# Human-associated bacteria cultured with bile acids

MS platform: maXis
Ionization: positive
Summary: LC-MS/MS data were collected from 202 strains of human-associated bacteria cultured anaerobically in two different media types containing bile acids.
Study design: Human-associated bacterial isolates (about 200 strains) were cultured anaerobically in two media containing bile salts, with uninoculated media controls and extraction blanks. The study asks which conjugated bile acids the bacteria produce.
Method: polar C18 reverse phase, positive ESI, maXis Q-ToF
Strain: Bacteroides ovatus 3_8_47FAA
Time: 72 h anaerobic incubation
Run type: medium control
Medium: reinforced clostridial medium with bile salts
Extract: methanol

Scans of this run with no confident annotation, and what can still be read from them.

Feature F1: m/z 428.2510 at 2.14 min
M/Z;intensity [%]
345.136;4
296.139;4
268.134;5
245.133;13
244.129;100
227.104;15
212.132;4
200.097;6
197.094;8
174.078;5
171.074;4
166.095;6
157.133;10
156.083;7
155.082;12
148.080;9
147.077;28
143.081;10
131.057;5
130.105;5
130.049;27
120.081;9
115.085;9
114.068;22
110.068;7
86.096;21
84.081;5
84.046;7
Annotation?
C19H34N5O6+; most likely C19H33N5O6 as [M+H]+. No structure assigned. A better scan would help confirm this.
Annotated peaks: 84.081: C5H10N+ | 86.096: C5H12N+ | 120.081: C8H10N+ | 130.049: C5H8NO3+ | 143.081: C6H11N2O2+ | 147.077: C5H11N2O3+ | 155.082: C7H11N2O2+ | 157.133: C8H17N2O+ | 174.078: C8H8N5+ | 227.104: C13H13N3O+• | 244.129: C10H18N3O4+ | 268.134: C17H18NO2+ | 296.139: C17H18N3O2+
Possible structures for C19H33N5O6 [M+H]+ (probability): CCC(C)C(NC(=O)C(C)N)C(=O)N1CCCC1C(=O)NC(CCC(N)=O)C(=O)O (in silico) 0.11 | CC(C)CC(NC(=O)C(C)N)C(=O)N1CCCC1C(=O)NC(CCC(N)=O)C(=O)O (in silico) 0.07 | other 0.82

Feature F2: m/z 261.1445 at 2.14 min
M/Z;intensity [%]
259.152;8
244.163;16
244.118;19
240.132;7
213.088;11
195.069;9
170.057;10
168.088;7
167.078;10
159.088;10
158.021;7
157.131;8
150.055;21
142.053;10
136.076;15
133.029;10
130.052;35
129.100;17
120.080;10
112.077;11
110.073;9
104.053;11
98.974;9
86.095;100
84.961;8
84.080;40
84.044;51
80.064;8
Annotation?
Tentative composition C11H21N2O5+. Class: Carboxylic acids and derivatives.
Annotated peaks: 84.044: C4H6NO+ | 84.080: C5H10N+ | 120.080: C8H10N+ | 130.052: C8H6N2+• | 133.029: C8H5O2+ | 136.076: C8H10NO+ | 142.053: C9H6N2+• | 150.055: C8H8NO2+ | 213.088: C9H13N2O4+ loss of C2H8O | 244.118: C11H18NO5+ loss of NH3
Possible structures for C11H20N2O5 [M+H]+ (probability): gamma-Glu-Ile, CCC(C)C(NC(=O)CCC(N)C(=O)O)C(=O)O 0.21 | 2-[[(4S)-4-amino-4-carboxybutanoyl]amino]hexanoic acid, CCCCC(NC(=O)CCC(N)C(=O)O)C(=O)O 0.08 | other 0.71

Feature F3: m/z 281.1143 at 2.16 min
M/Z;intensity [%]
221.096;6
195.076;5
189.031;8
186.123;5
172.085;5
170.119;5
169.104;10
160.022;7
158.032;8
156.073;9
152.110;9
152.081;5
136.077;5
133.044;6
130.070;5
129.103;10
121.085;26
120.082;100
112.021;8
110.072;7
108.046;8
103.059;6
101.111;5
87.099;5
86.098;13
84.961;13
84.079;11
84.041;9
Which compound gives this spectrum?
C13H17N2O5+; most likely C13H16N2O5 as [M+H]+. No structure assigned. Class: Carboxylic acids and derivatives.
Annotated peaks: 120.082: C8H10N+ | 129.103: C6H13N2O+ | 195.076: C9H11N2O3+ loss of C4H6O2
Possible structures for C13H16N2O5 [M+H]+ (probability): H-phe-asp-oh, NC(Cc1ccccc1)C(=O)NC(CC(=O)O)C(=O)O 0.39 | Asp-Phe, NC(CC(=O)O)C(=O)NC(Cc1ccccc1)C(=O)O 0.08 | other 0.53

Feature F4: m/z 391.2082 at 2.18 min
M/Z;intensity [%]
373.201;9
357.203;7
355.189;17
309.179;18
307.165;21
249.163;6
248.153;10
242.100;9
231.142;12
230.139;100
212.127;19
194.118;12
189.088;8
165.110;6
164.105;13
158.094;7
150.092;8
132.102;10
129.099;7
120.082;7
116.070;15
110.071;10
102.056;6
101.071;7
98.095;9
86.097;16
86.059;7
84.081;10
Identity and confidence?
C17H31N2O8+; most likely C17H30N2O8 as [M+H]+. No structure assigned. Class: Carboxylic acids and derivatives. A better scan would help confirm this.
Annotated peaks: 84.081: C5H10N+ | 86.097: C5H12N+ | 98.095: C6H12N+ | 101.071: C4H9N2O+ | 102.056: C4H8NO2+ | 116.070: C5H10NO2+ | 132.102: C6H14NO2+ | 150.092: C9H12NO+ | 194.118: C11H16NO2+ | 212.127: C11H18NO3+ | 230.139: C11H20NO4+ | 307.165: C16H23N2O4+ loss of CH8O4
Possible structures for C17H30N2O8 [M+H]+ (probability): CC(C)CC(NCC(=O)C(O)C(O)C(O)CO)C(=O)N1CCCC1C(=O)O (in silico) 0.16 | other 0.84

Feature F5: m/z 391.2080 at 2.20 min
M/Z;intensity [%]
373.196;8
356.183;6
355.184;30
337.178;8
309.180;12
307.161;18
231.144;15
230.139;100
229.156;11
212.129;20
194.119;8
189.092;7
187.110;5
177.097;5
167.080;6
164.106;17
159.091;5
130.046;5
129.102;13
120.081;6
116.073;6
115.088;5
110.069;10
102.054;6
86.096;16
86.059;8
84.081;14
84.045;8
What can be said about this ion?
C17H31N2O8+; most likely C17H30N2O8 as [M+H]+. No structure assigned. Class: Carboxylic acids and derivatives.
Annotated peaks: 84.045: C4H6NO+ | 84.081: C5H10N+ | 86.096: C5H12N+ | 120.081: C8H10N+ | 129.102: C6H13N2O+ | 159.091: C10H11N2+ | 164.106: C10H14NO+ | 167.080: C8H11N2O2+ | 189.092: C12H13O2+ | 194.119: C11H16NO2+ | 212.129: C11H18NO3+ | 230.139: C11H20NO4+ | 309.180: C16H25N2O4+ loss of CH6O4 | 355.184: C17H27N2O6+ loss of 2 H2O | 373.196: C17H29N2O7+ loss of H2O
Possible structures for C17H30N2O8 [M+H]+ (probability): CC(C)CC(NCC(=O)C(O)C(O)C(O)CO)C(=O)N1CCCC1C(=O)O (in silico) 0.17 | CCC(C)C(NCC(=O)C(O)C(O)C(O)CO)C(=O)N1CCCC1C(=O)O (in silico) 0.03 | other 0.80

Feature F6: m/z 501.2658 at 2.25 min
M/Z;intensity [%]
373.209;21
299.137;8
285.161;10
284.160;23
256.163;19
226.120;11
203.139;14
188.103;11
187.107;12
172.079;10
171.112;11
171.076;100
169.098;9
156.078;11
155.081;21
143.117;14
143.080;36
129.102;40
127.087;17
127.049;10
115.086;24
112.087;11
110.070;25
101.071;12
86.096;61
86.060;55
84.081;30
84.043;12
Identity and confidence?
Tentative composition C21H37N6O8+. A better scan would help confirm this.
Annotated peaks: 84.081: C5H10N+ | 86.060: C4H8NO+ | 86.096: C5H12N+ | 101.071: C4H9N2O+ | 110.070: C5H8N3+ | 112.087: C5H10N3+ | 115.086: C5H11N2O+ | 127.087: C6H11N2O+ | 129.102: C6H13N2O+ | 155.081: C7H11N2O2+ | 171.076: C7H11N2O3+ | 171.112: C8H15N2O2+ | 187.107: C8H15N2O3+ | 188.103: C7H14N3O3+ | 203.139: C9H19N2O3+ | 256.163: C10H20N6O2+• | 284.160: C13H22N3O4+ | 373.209: C16H29N4O6+

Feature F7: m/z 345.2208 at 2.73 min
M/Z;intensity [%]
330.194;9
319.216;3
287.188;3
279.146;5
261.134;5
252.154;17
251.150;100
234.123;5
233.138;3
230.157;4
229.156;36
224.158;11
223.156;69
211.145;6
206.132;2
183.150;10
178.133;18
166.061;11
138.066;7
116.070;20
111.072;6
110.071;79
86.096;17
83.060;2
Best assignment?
Probably not a sample metabolite as such: magnesium adduct ion, MgC13H34N2O5Na+.

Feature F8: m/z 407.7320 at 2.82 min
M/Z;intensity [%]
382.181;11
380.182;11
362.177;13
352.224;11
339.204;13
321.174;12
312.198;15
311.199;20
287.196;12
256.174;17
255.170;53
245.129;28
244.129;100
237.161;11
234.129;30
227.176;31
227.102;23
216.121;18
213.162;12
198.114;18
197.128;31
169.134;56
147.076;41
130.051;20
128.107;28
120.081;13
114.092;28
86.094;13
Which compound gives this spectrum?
Small ions: 169.134 C9H17N2O+, 147.076 C5H11N2O3+, 120.081 C8H10N+, 114.092 C6H12NO+. Formula: undetermined. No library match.
